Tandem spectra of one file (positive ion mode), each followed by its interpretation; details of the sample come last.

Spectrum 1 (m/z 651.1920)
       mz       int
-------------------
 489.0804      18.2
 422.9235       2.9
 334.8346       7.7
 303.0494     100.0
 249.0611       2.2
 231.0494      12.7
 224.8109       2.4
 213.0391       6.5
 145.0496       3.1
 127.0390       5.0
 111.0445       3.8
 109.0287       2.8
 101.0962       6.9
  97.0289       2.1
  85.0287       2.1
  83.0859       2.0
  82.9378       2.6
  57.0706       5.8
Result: Likely formula C30H34O16 ([M+H]+, ion C30H35O16+). Confidence 0.87. tR 5.7 min.
Assigned peaks: 303.0494: C15H11O7+; 231.0494: C9H11O7+; 213.0391: C9H9O6+; 127.0390: C6H7O3+; 101.0962: C6H13O+; 57.0706: C4H9+

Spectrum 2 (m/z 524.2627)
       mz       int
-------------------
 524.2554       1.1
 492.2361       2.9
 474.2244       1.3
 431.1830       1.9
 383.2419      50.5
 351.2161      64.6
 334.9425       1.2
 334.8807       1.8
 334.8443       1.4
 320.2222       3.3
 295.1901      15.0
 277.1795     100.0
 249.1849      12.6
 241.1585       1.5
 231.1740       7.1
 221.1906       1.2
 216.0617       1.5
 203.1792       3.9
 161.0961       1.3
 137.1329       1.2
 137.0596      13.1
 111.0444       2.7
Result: Tentative composition C23H43NO10P+. Another ion of the same compound would help confirm this. Confidence 0.62. tR 6.1 min.
Assigned peaks: 351.2161: C20H31O5+ (loss of C3H12NO5P); 295.1901: C17H27O4+; 277.1795: C17H25O3+; 249.1849: C16H25O2+; 231.1740: C16H23O+; 137.0596: C8H9O2+

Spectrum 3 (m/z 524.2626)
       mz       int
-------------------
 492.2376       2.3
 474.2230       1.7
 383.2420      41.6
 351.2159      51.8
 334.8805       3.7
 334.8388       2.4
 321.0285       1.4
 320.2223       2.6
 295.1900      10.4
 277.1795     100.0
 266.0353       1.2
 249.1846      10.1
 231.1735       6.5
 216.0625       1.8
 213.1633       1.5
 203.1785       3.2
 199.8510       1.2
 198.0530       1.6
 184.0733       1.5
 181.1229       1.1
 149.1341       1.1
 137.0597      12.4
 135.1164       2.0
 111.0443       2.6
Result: Tentative composition C23H43NO10P+. Another ion of the same compound would help confirm this. Confidence 0.68. tR 6.1 min.
Assigned peaks: 295.1900: C17H27O4+; 277.1795: C17H25O3+; 249.1846: C16H25O2+; 137.0597: C8H9O2+

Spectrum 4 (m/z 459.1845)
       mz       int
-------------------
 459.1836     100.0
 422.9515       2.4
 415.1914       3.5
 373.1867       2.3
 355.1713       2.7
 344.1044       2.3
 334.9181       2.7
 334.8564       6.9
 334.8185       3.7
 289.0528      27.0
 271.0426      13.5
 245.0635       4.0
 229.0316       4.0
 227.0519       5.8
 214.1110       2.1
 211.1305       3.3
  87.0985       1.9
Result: Likely formula C19H32O11 ([M+Na]+, ion C19H32NaO11+). This scan alone may not settle the call. Confidence 0.73. tR 6.0 min.
Assigned peaks: 459.1836: precursor; 373.1867: C18H29O8+ (loss of CH3NaO3); 289.0528: C9H14NaO9+ (loss of C10H18O2); 271.0426: C9H12NaO8+ (loss of C10H20O3); 245.0635: C8H14NaO7+; 229.0316: C7H10NaO7+; 227.0519: C8H12NaO6+; 211.1305: C10H20NaO3+

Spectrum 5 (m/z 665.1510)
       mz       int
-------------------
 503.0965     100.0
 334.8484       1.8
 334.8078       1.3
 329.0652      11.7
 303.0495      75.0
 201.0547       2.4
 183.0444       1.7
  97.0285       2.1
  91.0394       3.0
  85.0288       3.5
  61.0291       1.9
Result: Ranked ion formulas (unconfirmed): C33H29O15+ (89% of fragment height); C21H33N2O22+ (89% of fragment height). If right, neutral C33H28O15, [M+H]+. Under C33H29O15+: fragment formulas: 503.0965 C27H19O10+, 329.0652 C17H13O7+, 303.0495 C15H11O7+. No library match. tR 5.9 min.

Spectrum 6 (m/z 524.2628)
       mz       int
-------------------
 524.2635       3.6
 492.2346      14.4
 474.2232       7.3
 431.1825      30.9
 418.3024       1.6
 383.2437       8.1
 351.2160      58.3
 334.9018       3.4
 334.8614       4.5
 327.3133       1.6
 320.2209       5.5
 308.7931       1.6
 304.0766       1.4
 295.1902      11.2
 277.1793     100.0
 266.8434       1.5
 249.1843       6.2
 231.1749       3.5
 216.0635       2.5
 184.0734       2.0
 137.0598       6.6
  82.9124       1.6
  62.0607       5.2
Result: Tentative composition C23H43NO10P+. Another ion of the same compound would help confirm this. Confidence 0.88. tR 6.2 min.
Assigned peaks: 524.2635: precursor; 431.1825: C20H32O8P+ (loss of C3H11NO2); 383.2437: C21H35O6+ (loss of C2H8NO4P); 351.2160: C20H31O5+ (loss of C3H12NO5P); 295.1902: C17H27O4+; 277.1793: C17H25O3+; 249.1843: C16H25O2+; 137.0598: C8H9O2+; 62.0607: C2H8NO+

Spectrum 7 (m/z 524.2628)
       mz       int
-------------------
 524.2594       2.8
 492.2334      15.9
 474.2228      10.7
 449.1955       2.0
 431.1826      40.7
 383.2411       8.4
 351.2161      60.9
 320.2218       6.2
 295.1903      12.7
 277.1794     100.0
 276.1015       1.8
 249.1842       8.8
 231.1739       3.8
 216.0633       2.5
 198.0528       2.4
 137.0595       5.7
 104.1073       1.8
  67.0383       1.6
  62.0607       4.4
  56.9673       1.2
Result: Tentative composition C23H43NO10P+. Another ion of the same compound would help confirm this. Confidence 0.90. tR 6.3 min.
Assigned peaks: 524.2594: precursor; 431.1826: C20H32O8P+ (loss of C3H11NO2); 351.2161: C20H31O5+ (loss of C3H12NO5P); 320.2218: C19H30NO3+; 295.1903: C17H27O4+; 277.1794: C17H25O3+; 137.0595: C8H9O2+; 62.0607: C2H8NO+

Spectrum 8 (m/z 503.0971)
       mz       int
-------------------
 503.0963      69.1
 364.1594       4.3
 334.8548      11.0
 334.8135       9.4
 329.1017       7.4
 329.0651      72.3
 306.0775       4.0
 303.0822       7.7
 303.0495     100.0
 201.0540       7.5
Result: Ranked ion formulas (unconfirmed): C19H23N2O12S+ (77% of fragment height). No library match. tR 6.0 min.

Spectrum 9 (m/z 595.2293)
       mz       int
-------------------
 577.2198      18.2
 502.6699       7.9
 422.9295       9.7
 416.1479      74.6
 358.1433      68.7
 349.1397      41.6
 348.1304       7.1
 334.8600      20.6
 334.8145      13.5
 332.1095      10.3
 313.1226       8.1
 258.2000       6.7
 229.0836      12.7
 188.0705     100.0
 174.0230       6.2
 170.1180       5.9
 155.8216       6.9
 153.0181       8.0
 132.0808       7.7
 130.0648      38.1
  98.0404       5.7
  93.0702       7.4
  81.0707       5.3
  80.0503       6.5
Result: Precursor loses H2O to 577.2198. Small ions: 170.1180 C9H16NO2+, 153.0181 C7H5O4+, 132.0808 C9H10N+, 130.0648 C9H8N+, 93.0702 C7H9+. Commonly read as 130.0648 (indole methylene), though other structures fit. Formula: undetermined. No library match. tR 5.8 min.

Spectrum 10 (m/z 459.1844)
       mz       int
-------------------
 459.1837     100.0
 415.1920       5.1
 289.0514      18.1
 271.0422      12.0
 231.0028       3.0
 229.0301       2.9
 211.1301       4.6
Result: Tentative composition C19H32NaO11+. This scan alone may not settle the call. tR 6.0 min.

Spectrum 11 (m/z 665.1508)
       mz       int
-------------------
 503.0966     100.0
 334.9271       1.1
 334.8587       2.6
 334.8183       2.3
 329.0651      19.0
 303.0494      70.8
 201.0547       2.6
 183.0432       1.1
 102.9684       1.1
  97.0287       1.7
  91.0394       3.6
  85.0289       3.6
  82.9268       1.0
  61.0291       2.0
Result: Ranked ion formulas (unconfirmed): C33H29O15+ (77% of fragment height). If right, neutral C33H28O15, [M+H]+. Under C33H29O15+: peaks explained: 503.0966 C27H19O10+, 329.0651 C17H13O7+, 303.0494 C15H11O7+. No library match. tR 6.0 min.

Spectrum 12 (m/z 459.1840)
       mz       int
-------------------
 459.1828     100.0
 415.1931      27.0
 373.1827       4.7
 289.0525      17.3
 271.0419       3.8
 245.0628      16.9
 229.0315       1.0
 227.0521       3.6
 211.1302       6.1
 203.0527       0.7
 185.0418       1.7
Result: Likely formula C19H32O11 ([M+Na]+, ion C19H32NaO11+). Confidence 0.82. tR 5.9 min.
Assigned peaks: 459.1828: precursor; 415.1931: C18H32NaO9+ (loss of CO2); 373.1827: C16H30NaO8+ (loss of C3H2O3); 289.0525: C9H14NaO9+ (loss of C10H18O2); 271.0419: C9H12NaO8+ (loss of C10H20O3); 245.0628: C8H14NaO7+; 227.0521: C8H12NaO6+; 211.1302: C10H20NaO3+; 185.0418: C6H10NaO5+

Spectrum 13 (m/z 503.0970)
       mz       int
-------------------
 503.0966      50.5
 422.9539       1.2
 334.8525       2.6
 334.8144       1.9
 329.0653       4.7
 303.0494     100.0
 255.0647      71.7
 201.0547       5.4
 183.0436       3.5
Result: Ranked ion formulas (unconfirmed): C27H19O10+ (80% of fragment height); C19H23N2O12S+ (86% of fragment height). Under C27H19O10+: peaks explained: 329.0653 C17H13O7+, 303.0494 C15H11O7+, 255.0647 C15H11O4+, 201.0547 C12H9O3+. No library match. tR 5.8 min.

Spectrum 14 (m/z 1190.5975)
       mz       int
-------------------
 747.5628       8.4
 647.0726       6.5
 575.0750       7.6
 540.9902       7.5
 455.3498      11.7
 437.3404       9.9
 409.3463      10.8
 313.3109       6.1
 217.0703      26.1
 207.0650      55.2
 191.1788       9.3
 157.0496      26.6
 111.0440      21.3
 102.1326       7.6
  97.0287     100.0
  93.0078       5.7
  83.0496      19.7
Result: Likely formula C57H88O25 ([M+NH4]+, ion C57H92NO25+). This scan alone may not settle the call. Confidence 0.89. tR 6.0 min.
Assigned peaks: 747.5628: C41H79O11+; 409.3463: C29H45O+; 313.3109: C20H41O2+; 217.0703: C9H13O6+; 207.0650: C11H11O4+; 191.1788: C14H23+; 157.0496: C7H9O4+; 111.0440: C6H7O2+; 97.0287: C5H5O2+; 83.0496: C5H7O+

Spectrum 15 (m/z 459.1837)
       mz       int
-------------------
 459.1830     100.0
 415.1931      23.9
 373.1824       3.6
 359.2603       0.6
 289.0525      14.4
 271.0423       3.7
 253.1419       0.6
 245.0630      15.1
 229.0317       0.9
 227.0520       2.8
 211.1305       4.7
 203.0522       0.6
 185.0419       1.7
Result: Likely formula C19H32O11 ([M+Na]+, ion C19H32NaO11+). Confidence 0.82. tR 5.9 min.
Assigned peaks: 459.1830: precursor; 289.0525: C9H14NaO9+ (loss of C10H18O2); 271.0423: C9H12NaO8+ (loss of C10H20O3); 245.0630: C8H14NaO7+; 227.0520: C8H12NaO6+; 211.1305: C10H20NaO3+; 185.0419: C6H10NaO5+

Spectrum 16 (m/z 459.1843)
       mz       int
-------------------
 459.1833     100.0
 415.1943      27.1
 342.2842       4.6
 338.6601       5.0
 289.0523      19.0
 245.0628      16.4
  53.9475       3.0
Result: Likely formula C19H32O11 ([M+Na]+, ion C19H32NaO11+). This scan alone may not settle the call. Confidence 0.81. tR 5.9 min.
Assigned peaks: 459.1833: precursor; 415.1943: C18H32NaO9+ (loss of CO2); 245.0628: C8H14NaO7+

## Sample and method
Organism or sample type: Cypripedium reginae
MS platform: Orbitrap Fusion
Sample: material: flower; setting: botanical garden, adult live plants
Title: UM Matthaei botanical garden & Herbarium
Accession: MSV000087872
